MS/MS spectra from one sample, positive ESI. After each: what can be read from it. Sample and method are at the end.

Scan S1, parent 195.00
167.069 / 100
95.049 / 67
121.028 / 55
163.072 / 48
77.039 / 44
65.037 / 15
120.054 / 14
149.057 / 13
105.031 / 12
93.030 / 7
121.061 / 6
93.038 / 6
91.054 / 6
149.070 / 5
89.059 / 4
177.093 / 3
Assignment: Unassigned. RT = 14.2 min

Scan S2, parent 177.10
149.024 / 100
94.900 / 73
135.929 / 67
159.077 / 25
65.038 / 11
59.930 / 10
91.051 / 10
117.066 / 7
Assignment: Unknown. RT = 14.3 min

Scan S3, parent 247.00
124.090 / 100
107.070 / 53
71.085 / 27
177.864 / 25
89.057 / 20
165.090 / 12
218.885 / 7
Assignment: Reads as inorganic or metal-containing ion. A better scan would help confirm this. RT = 14.3 min

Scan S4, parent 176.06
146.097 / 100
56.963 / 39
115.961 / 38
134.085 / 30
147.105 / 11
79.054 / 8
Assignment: Not annotated. RT = 14.3 min

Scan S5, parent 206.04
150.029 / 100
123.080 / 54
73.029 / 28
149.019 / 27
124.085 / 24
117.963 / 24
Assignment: Not annotated. RT = 14.3 min

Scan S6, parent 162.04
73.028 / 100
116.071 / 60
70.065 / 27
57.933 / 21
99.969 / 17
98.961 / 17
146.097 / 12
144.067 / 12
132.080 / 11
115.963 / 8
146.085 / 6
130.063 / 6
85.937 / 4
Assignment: Not annotated. RT = 14.3 min

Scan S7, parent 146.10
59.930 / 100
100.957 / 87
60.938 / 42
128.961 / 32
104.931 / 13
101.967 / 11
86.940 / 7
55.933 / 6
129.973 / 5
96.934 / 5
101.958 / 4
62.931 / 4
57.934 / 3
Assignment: Reads as inorganic or metal-containing ion. RT = 14.3 min

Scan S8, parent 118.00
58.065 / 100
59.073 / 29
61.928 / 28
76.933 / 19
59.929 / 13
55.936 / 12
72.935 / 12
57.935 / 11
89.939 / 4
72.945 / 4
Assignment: Reads as inorganic or metal-containing ion. A better scan would help confirm this. RT = 14.4 min

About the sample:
Instrument: ABI Sciex 5600 TripleTOF
Sample: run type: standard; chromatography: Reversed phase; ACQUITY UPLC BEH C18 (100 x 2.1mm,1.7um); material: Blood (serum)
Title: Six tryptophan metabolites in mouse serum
